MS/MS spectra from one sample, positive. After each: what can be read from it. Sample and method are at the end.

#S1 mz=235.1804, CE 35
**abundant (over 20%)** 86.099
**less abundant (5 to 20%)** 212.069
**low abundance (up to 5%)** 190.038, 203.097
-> Best ion formula, uncertain: C14H23N2O+. Much of the strong signal is not assigned to this ion. The spectrum may be mixed. Eluted at 9.8 min.

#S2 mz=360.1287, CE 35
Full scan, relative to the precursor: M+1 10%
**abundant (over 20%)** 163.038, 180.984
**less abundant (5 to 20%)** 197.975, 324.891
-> Best ion formula, uncertain: C15H22NO9+. Eluted at 22.8 min.
Peak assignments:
163.038 = C9H7O3+

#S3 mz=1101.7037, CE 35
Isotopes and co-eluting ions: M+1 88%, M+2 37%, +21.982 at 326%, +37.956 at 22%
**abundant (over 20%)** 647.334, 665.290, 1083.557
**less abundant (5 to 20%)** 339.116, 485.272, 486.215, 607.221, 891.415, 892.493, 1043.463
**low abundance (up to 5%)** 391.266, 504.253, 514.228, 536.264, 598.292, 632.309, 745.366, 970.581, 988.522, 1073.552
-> Tentatively Aureobasidin A, CCC(C)C1NC(=O)C2CCCN2C(=O)C(Cc2ccccc2)N(C)C(=O)C(Cc2ccccc2)NC(=O)C(C(C)C)N(C)C(=O)C(C(C)CC)OC(=O)C(C(C)(C)O)N(C)C(=O)C(CC(C)C)NC(=O)C(C(C)C)N(C)C1=O or a related isomer (C60H92N8O11, [M+H]+). A better scan would help confirm this. Eluted at 53.4 min.
Ranked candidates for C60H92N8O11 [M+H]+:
Aureobasidin A, CCC(C)C1NC(=O)C2CCCN2C(=O)C(Cc2ccccc2)N(C)C(=O)C(Cc2ccccc2)NC(=O)C(C(C)C)N(C)C(=O)C(C(C)CC)OC(=O)C(C(C)(C)O)N(C)C(=O)C(CC(C)C)NC(=O)C(C(C)C)N(C)C1=O (0.52)
not listed (0.48)

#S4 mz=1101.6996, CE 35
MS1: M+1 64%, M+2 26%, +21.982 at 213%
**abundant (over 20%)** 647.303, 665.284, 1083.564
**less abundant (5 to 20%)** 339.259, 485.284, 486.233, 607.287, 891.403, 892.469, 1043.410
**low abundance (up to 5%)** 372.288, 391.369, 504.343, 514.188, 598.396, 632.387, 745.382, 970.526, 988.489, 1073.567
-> Tentatively Aureobasidin A, CCC(C)C1NC(=O)C2CCCN2C(=O)C(Cc2ccccc2)N(C)C(=O)C(Cc2ccccc2)NC(=O)C(C(C)C)N(C)C(=O)C(C(C)CC)OC(=O)C(C(C)(C)O)N(C)C(=O)C(CC(C)C)NC(=O)C(C(C)C)N(C)C1=O or a related isomer (C60H92N8O11, [M+H]+). Eluted at 52.3 min.
Ranked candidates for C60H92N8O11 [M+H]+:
Aureobasidin A, CCC(C)C1NC(=O)C2CCCN2C(=O)C(Cc2ccccc2)N(C)C(=O)C(Cc2ccccc2)NC(=O)C(C(C)C)N(C)C(=O)C(C(C)CC)OC(=O)C(C(C)(C)O)N(C)C(=O)C(CC(C)C)NC(=O)C(C(C)C)N(C)C1=O (0.56)
not listed (0.44)

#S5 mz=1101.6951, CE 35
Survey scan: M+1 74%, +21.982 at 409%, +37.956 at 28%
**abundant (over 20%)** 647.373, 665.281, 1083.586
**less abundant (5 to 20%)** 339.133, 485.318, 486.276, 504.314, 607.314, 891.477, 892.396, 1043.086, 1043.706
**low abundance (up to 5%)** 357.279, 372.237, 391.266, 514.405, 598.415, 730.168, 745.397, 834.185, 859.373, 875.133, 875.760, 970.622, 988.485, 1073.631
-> Tentatively Aureobasidin A, CCC(C)C1NC(=O)C2CCCN2C(=O)C(Cc2ccccc2)N(C)C(=O)C(Cc2ccccc2)NC(=O)C(C(C)C)N(C)C(=O)C(C(C)CC)OC(=O)C(C(C)(C)O)N(C)C(=O)C(CC(C)C)NC(=O)C(C(C)C)N(C)C1=O or a related isomer (C60H92N8O11, [M+H]+). Eluted at 1.9 min.
Ranked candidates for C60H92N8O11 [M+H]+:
Aureobasidin A, CCC(C)C1NC(=O)C2CCCN2C(=O)C(Cc2ccccc2)N(C)C(=O)C(Cc2ccccc2)NC(=O)C(C(C)C)N(C)C(=O)C(C(C)CC)OC(=O)C(C(C)(C)O)N(C)C(=O)C(CC(C)C)NC(=O)C(C(C)C)N(C)C1=O (0.56)
CCC(C)C1OC(=O)C(C(C)(C)O)N(C)C(=O)C(CC(C)C)NC(=O)C(C(C)C)N(C)C(=O)C(CC(C)C)NC(=O)C2CCCN2C(=O)C(Cc2ccccc2)N(C)C(=O)C(Cc2ccccc2)NC(=O)C(C(C)C)N(C)C1=O (0.08)
CCC(C)C1NC(=O)C2CCCN2C(=O)C(Cc2ccccc2)N(C)C(=O)C(Cc2ccccc2)NC(=O)C(C(C)C)N(C)C(=O)C(C(C)CC)OC(=O)C(C(O)CC)N(C)C(=O)C(CC(C)C)NC(=O)C(C(C)C)N(C)C1=O (0.04)
not listed (0.32)
Peak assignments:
665.281 = C34H41N4O10+

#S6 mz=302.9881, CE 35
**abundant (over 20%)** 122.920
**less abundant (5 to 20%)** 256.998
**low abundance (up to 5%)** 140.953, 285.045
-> Likely inorganic or metal-containing ion. Eluted at 5.9 min.

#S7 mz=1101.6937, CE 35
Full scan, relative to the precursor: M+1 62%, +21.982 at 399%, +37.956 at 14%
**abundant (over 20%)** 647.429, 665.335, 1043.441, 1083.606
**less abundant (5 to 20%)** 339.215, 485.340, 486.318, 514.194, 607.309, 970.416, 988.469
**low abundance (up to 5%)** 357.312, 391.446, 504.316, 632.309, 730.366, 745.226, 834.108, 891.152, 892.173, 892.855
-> Tentatively Aureobasidin A, CCC(C)C1NC(=O)C2CCCN2C(=O)C(Cc2ccccc2)N(C)C(=O)C(Cc2ccccc2)NC(=O)C(C(C)C)N(C)C(=O)C(C(C)CC)OC(=O)C(C(C)(C)O)N(C)C(=O)C(CC(C)C)NC(=O)C(C(C)C)N(C)C1=O or a related isomer (C60H92N8O11, [M+H]+). Eluted at 56.3 min.

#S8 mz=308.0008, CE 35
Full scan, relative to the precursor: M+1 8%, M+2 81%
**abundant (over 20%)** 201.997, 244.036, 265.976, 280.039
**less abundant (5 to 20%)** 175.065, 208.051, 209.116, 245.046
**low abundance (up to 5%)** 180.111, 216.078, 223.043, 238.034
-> Likely inorganic or metal-containing ion. A better scan would help confirm this. Eluted at 39.1 min.

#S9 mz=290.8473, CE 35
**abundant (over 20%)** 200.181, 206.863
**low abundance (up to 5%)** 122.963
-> Likely inorganic or metal-containing ion. Eluted at 5.9 min.

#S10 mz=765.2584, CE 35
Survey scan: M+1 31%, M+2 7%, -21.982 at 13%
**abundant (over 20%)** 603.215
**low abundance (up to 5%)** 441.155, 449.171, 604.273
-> Tentatively Eleutheroside E, COc1cc(C2OCC3C(c4cc(OC)c(OC5OC(CO)C(O)C(O)C5O)c(OC)c4)OCC23)cc(OC)c1OC1OC(CO)C(O)C(O)C1O or a related isomer (C34H46O18, [M+Na]+). Eluted at 27.2 min.
Ranked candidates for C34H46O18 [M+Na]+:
Eleutheroside E, COc1cc(C2OCC3C(c4cc(OC)c(OC5OC(CO)C(O)C(O)C5O)c(OC)c4)OCC23)cc(OC)c1OC1OC(CO)C(O)C(O)C1O (0.56)
not listed (0.44)

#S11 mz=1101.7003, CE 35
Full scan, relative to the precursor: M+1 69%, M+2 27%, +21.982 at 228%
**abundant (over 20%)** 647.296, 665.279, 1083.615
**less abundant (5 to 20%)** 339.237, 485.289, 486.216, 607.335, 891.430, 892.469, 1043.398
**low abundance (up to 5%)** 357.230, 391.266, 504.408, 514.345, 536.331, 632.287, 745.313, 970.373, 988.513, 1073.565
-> Tentatively Aureobasidin A, CCC(C)C1NC(=O)C2CCCN2C(=O)C(Cc2ccccc2)N(C)C(=O)C(Cc2ccccc2)NC(=O)C(C(C)C)N(C)C(=O)C(C(C)CC)OC(=O)C(C(C)(C)O)N(C)C(=O)C(CC(C)C)NC(=O)C(C(C)C)N(C)C1=O or a related isomer (C60H92N8O11, [M+H]+). A better scan would help confirm this. Eluted at 51.5 min.
Ranked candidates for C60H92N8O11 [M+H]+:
Aureobasidin A, CCC(C)C1NC(=O)C2CCCN2C(=O)C(Cc2ccccc2)N(C)C(=O)C(Cc2ccccc2)NC(=O)C(C(C)C)N(C)C(=O)C(C(C)CC)OC(=O)C(C(C)(C)O)N(C)C(=O)C(CC(C)C)NC(=O)C(C(C)C)N(C)C1=O (0.52)
CCC(C)C1OC(=O)C(C(C)(C)O)N(C)C(=O)C(CC(C)C)NC(=O)C(C(C)C)N(C)C(=O)C(CC(C)C)NC(=O)C2CCCN2C(=O)C(Cc2ccccc2)N(C)C(=O)C(Cc2ccccc2)NC(=O)C(C(C)C)N(C)C1=O (0.05)
not listed (0.43)
Peak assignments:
665.279 = C34H41N4O10+

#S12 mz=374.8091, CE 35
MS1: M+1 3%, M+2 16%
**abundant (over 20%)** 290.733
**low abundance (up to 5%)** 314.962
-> Likely inorganic or metal-containing ion. Eluted at 5.6 min.

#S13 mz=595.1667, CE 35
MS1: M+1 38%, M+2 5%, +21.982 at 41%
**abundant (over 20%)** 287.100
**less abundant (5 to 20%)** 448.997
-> Best ion formula, uncertain: C27H31O15+. A better scan would help confirm this. Eluted at 32.5 min.
Peak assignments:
287.100 = C9H19O10+

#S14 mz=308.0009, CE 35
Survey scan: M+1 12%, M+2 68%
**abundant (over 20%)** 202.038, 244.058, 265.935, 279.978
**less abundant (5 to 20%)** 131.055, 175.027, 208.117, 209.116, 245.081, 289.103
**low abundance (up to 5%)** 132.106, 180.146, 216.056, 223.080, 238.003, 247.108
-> Likely inorganic or metal-containing ion. Eluted at 32.1 min.

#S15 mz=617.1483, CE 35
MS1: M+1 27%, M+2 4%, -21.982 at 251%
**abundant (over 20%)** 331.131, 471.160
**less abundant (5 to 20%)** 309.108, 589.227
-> Best ion formula, uncertain: C27H30NaO15+. Another ion of the same compound would help confirm this. Eluted at 32.4 min.
Peak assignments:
471.160 = C23H28NaO9+
309.108 = C17H18NaO4+

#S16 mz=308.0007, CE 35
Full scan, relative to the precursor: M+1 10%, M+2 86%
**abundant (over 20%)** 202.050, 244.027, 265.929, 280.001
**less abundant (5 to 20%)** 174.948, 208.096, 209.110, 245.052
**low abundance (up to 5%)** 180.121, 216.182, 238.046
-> Likely inorganic or metal-containing ion. A better scan would help confirm this. Eluted at 12.3 min.

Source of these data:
Source given for the study: Eucommia ulmoides
Instrument: LTQ-FT (Thermo Fisher Scientific)
Sample metadata: tissue: leaf; organism: Eucommia ulmoides; isolate: KDRI2022_SE33_EU0001
Title: Eucommia ulmoides leaf metabolite analysis
Accession: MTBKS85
